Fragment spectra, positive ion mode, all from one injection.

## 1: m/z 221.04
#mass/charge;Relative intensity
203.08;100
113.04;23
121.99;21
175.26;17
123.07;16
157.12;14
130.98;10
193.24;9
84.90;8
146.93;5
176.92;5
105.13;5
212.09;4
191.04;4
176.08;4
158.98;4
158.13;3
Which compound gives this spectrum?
Composition C6H14KO6+; not identified further. Another ion of the same compound would help confirm this. The spectrum may be mixed. RT = 12.2 min Collision energy 35.

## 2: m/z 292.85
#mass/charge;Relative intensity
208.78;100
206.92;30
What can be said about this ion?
Reads as inorganic or metal-containing ion. A better scan would help confirm this. RT = 10.9 min Collision energy 35.

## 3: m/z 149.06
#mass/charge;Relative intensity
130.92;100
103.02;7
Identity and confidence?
Composition C7H10NaO2+; not identified further. A better scan would help confirm this. The spectrum may be mixed. RT = 12.0 min Collision energy 35.

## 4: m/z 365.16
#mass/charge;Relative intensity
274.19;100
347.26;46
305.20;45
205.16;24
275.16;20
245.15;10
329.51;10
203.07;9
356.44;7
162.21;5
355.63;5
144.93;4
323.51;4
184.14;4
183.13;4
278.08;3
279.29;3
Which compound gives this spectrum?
Ion formula probably C12H29O12+. Another ion of the same compound would help confirm this. RT = 12.2 min Collision energy 35.

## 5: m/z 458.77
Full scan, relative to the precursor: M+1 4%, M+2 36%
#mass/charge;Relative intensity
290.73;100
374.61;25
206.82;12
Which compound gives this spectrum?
Reads as inorganic or metal-containing ion. A better scan would help confirm this. RT = 11.3 min Collision energy 35.

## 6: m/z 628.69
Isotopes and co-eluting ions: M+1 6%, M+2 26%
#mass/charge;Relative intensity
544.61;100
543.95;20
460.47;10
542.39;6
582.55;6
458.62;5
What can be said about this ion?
Reads as inorganic or metal-containing ion. A better scan would help confirm this. RT = 11.3 min Collision energy 35.

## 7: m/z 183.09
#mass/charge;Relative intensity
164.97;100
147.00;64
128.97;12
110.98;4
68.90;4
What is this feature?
Composition C6H15O6+; not identified further. A better scan would help confirm this. The spectrum may be mixed. RT = 12.2 min Collision energy 35.

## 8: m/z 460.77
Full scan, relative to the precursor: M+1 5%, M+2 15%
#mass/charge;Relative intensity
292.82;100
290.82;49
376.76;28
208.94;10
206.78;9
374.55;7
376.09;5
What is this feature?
Reads as inorganic or metal-containing ion. A better scan would help confirm this. RT = 11.4 min Collision energy 35.

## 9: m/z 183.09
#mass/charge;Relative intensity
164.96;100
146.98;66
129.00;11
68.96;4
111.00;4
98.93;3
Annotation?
Composition C6H15O6+; not identified further. A better scan would help confirm this. The spectrum may be mixed. RT = 12.7 min Collision energy 35.

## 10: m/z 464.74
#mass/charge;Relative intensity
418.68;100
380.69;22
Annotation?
Reads as inorganic or metal-containing ion. A better scan would help confirm this. RT = 11.4 min Collision energy 35.

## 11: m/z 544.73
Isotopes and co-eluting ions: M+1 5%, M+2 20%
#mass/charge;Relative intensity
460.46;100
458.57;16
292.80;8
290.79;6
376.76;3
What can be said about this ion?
Reads as inorganic or metal-containing ion. A better scan would help confirm this. RT = 11.4 min Collision energy 35.

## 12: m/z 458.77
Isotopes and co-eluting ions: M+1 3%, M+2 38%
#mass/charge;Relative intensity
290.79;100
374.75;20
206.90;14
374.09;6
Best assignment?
Reads as inorganic or metal-containing ion. A better scan would help confirm this. RT = 10.7 min Collision energy 35.

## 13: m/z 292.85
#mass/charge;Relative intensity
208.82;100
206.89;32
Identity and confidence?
Reads as inorganic or metal-containing ion. A better scan would help confirm this. RT = 10.9 min Collision energy 35.

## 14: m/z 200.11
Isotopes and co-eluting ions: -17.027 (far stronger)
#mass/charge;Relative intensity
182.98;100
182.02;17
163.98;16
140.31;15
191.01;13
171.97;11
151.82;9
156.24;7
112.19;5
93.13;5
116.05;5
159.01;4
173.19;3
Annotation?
Composition C6H18NO6+; not identified further. Another ion of the same compound would help confirm this. RT = 12.3 min Collision energy 35.

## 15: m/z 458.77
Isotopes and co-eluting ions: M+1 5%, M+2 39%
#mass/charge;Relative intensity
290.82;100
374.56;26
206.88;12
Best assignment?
Reads as inorganic or metal-containing ion. A better scan would help confirm this. RT = 10.7 min Collision energy 35.

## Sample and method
Listed for the study as a whole: Petroselinum crispum, blank sample
MS platform: LTQ-FT (Thermo Fisher Scientific)
Run details: tissue: shoot; cultivar: Paramount; treatment: greenhouse grown, 15N labeled
Title: LC-MS analysis of parsley
